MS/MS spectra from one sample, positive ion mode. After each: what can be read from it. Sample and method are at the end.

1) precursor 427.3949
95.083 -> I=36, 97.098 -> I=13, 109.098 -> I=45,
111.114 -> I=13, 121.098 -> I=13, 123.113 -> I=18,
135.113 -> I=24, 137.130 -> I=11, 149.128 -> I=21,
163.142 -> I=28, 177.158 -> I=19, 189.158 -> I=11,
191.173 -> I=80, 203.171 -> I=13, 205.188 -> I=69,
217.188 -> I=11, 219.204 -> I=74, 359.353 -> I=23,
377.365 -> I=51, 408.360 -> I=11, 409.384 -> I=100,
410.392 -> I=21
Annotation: Ion formula C30H51O+; adduct and structure open. Some main peaks are unassigned, so the spectrum may be mixed. RT = 1076 s

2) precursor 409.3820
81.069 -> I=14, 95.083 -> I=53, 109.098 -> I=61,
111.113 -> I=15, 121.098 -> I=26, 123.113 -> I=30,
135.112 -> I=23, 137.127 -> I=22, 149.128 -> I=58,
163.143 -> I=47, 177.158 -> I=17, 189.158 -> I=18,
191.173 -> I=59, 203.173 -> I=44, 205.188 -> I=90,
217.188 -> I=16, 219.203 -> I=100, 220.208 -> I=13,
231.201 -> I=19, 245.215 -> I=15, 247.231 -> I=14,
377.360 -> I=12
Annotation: Tentative composition C30H49+. This scan alone may not settle the call. Some main peaks are unassigned, so the spectrum may be mixed. RT = 1075 s

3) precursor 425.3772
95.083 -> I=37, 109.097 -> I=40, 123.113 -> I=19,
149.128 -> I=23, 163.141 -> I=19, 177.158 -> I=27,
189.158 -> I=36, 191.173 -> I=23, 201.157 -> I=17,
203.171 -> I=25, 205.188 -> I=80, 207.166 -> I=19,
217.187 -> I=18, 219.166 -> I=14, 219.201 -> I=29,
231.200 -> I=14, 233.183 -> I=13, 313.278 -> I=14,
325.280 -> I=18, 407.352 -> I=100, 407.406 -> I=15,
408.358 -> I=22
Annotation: Ion formula C30H49O+; adduct and structure open. This scan alone may not settle the call. Some main peaks are unassigned, so the spectrum may be mixed. RT = 1087 s

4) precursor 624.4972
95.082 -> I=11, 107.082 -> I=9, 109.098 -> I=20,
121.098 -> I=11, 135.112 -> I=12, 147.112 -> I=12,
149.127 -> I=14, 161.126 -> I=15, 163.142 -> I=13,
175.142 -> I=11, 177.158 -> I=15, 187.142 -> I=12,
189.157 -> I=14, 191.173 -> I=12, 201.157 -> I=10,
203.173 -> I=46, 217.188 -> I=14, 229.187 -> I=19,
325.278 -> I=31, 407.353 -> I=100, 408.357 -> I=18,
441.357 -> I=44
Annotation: Tentative composition C40H66NO4+. This scan alone may not settle the call. Some main peaks are unassigned, so the spectrum may be mixed. RT = 1090 s

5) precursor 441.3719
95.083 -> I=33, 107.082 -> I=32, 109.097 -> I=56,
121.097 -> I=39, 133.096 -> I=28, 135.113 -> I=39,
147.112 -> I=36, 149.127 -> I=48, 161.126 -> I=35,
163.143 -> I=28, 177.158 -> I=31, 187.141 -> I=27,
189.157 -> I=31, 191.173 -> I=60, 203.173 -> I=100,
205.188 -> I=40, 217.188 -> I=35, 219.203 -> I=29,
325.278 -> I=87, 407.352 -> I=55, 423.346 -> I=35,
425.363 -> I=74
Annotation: Ion formula C30H49O2+; adduct and structure open. Some main peaks are unassigned, so the spectrum may be mixed. RT = 1089 s

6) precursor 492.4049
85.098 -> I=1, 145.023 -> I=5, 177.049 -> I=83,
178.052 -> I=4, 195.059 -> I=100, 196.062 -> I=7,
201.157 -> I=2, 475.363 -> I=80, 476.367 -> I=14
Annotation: Ion formula C30H54NO4+; adduct and structure open. This scan alone may not settle the call. Some main peaks are unassigned, so the spectrum may be mixed. RT = 1076 s

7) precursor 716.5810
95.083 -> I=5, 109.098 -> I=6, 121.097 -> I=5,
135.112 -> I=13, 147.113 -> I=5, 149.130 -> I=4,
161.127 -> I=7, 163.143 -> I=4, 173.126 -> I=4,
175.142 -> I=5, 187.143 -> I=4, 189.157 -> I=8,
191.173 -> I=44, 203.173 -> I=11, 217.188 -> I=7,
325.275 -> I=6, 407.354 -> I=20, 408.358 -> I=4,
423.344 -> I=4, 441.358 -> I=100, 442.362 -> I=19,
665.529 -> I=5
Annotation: Tentative composition C44H78NO6+. This scan alone may not settle the call. RT = 1074 s.
Peaks:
- 325.275 C20H37O3+
- 423.344 C26H47O4+
- 441.358 C26H49O5+

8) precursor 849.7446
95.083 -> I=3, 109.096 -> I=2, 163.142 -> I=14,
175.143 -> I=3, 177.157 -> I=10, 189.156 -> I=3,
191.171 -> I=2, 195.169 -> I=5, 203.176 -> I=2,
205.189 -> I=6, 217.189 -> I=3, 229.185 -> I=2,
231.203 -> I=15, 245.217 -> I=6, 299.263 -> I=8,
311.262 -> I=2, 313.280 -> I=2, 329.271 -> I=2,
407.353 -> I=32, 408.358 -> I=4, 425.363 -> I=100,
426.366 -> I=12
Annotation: Tentative composition C60H97O2+. This scan alone may not settle the call. Some main peaks are unassigned, so the spectrum may be mixed. RT = 1084 s

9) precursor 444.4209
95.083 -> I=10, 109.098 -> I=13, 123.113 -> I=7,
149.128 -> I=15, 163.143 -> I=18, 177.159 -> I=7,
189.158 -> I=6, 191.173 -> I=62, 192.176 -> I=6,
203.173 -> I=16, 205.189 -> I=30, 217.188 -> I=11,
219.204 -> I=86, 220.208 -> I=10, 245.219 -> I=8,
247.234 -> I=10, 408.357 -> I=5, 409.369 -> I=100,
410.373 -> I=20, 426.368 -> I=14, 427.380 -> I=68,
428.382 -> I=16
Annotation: Tentative composition C30H54NO+. Some main peaks are unassigned, so the spectrum may be mixed. RT = 1073 s

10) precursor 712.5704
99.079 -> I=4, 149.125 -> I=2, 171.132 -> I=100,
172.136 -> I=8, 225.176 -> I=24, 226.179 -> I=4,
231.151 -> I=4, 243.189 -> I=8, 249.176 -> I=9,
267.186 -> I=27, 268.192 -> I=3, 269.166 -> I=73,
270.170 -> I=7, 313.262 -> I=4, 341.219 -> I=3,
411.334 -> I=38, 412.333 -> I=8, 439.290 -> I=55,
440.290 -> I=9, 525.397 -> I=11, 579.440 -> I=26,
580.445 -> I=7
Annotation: Tentative composition C41H78NO8+. This scan alone may not settle the call. Some main peaks are unassigned, so the spectrum may be mixed. RT = 1068 s

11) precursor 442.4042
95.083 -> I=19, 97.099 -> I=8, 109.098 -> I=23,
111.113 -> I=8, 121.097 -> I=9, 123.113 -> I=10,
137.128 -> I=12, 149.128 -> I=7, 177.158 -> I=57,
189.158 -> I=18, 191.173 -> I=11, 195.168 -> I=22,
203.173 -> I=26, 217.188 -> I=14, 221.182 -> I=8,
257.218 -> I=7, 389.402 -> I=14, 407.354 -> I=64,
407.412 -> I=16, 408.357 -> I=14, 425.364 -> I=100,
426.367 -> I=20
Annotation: Tentative composition C30H52NO+. Some main peaks are unassigned, so the spectrum may be mixed. RT = 1064 s

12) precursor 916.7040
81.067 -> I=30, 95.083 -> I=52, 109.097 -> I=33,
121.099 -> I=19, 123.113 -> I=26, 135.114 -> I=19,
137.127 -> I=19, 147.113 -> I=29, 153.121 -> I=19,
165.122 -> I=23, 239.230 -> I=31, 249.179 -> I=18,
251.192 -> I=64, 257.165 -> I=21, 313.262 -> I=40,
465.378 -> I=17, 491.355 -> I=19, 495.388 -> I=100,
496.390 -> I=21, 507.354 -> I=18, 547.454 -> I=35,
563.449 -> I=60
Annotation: Tentative composition C51H98NO12+. RT = 1081 s

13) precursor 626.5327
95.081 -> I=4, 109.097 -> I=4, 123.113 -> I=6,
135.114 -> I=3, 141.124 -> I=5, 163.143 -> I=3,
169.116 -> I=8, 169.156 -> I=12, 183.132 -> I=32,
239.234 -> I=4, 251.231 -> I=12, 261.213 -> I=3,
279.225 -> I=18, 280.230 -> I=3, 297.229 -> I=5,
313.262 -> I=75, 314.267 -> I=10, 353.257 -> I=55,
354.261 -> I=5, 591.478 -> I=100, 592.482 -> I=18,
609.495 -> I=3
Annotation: Ion formula C37H72NO6+; adduct and structure open. This scan alone may not settle the call. Some main peaks are unassigned, so the spectrum may be mixed. RT = 1070 s

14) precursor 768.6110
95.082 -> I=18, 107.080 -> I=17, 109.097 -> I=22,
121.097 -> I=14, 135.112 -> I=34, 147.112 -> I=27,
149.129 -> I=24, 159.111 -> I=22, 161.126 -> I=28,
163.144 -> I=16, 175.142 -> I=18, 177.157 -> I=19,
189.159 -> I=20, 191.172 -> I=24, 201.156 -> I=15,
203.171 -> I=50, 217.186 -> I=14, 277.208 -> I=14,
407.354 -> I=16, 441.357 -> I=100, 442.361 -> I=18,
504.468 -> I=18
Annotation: Tentative composition C48H82NO6+. This scan alone may not settle the call. Some main peaks are unassigned, so the spectrum may be mixed. RT = 1078 s

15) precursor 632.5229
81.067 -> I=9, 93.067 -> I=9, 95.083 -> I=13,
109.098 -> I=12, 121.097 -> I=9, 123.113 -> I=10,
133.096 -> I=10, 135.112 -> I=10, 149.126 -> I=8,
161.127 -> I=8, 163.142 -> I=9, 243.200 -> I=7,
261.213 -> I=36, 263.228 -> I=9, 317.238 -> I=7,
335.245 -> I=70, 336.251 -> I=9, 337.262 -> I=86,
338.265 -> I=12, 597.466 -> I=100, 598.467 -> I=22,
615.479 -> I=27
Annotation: Ion formula C39H70NO5+; adduct and structure open. This scan alone may not settle the call. Some main peaks are unassigned, so the spectrum may be mixed. RT = 1088 s

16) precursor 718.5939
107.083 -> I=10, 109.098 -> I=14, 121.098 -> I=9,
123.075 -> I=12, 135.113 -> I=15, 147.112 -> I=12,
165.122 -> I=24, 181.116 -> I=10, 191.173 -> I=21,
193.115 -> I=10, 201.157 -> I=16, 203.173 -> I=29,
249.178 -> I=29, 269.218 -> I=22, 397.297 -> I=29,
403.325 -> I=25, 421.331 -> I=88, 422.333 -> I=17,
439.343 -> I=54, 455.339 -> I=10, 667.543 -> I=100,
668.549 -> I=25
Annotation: Tentative composition C44H80NO6+. This scan alone may not settle the call. Some main peaks are unassigned, so the spectrum may be mixed. RT = 1070 s

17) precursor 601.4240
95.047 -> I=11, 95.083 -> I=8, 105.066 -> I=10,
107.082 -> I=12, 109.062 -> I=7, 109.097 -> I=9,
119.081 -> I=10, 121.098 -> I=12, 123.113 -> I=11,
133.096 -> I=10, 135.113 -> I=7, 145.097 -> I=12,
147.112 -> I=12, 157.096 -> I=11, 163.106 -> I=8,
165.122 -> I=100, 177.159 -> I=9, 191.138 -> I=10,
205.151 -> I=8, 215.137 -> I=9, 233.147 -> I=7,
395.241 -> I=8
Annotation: Ion formula C40H57O4+; adduct and structure open. This scan alone may not settle the call. Some main peaks are unassigned, so the spectrum may be mixed. RT = 1065 s

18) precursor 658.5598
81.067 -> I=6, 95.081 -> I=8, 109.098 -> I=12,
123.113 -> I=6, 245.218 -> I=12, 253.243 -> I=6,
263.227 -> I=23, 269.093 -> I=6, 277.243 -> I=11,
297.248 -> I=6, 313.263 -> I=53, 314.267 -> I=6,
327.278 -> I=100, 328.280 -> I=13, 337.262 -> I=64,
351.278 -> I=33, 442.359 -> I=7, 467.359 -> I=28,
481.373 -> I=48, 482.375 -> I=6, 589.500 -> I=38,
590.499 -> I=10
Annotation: Tentative composition C38H76NO7+. This scan alone may not settle the call. RT = 1075 s.
Peaks:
- 589.500 C34H69O7+ (C4H7N lost)
- 590.499 C33H68NO7+ (C5H8 lost)

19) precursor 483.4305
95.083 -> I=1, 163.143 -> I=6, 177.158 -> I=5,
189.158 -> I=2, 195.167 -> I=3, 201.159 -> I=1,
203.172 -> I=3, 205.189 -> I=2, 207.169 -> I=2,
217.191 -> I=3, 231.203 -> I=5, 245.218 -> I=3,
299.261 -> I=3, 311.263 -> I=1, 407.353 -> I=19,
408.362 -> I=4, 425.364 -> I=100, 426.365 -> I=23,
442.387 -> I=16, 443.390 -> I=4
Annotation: Likely formula C32H54N2O ([M+H]+, ion C32H55N2O+). This scan alone may not settle the call. RT = 1067 s

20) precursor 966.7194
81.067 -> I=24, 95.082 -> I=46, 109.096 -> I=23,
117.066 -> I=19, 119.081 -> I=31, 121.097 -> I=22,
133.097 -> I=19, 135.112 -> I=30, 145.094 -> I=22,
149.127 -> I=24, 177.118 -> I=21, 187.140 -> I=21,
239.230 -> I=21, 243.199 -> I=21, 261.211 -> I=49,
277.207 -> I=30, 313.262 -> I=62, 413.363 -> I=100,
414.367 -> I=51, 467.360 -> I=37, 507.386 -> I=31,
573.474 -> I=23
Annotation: No formula scored well. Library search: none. RT = 1089 s

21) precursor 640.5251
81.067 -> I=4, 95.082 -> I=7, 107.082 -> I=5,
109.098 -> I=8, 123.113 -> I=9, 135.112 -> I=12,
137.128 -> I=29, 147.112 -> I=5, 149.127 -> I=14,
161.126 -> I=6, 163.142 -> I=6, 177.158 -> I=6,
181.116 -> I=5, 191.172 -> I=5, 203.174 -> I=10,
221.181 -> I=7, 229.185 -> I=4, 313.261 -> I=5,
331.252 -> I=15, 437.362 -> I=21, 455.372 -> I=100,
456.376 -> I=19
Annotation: Tentative composition C36H70N3O6+. RT = 1084 s.
Peaks:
- 107.082 C3H11N2O2+
- 135.112 C5H15N2O2+
- 147.112 C6H15N2O2+
- 149.127 C6H17N2O2+
- 161.126 C7H17N2O2+
- 163.142 C7H19N2O2+
- 177.158 C8H21N2O2+
- 203.174 C10H23N2O2+
- 313.261 C21H33N2+
- 455.372 C27H51O5+

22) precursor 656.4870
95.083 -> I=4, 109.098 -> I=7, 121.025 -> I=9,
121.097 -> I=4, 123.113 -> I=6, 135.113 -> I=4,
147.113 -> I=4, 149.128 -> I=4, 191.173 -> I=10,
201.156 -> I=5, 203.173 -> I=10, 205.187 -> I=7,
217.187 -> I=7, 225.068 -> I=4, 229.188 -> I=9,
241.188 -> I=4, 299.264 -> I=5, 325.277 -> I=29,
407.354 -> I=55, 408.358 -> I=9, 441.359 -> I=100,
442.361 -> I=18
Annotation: Tentative composition C40H66NO6+. This scan alone may not settle the call. RT = 1072 s.
Peaks:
- 441.359 C26H49O5+

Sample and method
Species: Euphorbia cyparissias
Instrument: Maxis II q-TOF
Preparation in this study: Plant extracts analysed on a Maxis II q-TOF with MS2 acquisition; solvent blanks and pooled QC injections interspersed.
Title: Various plant parts
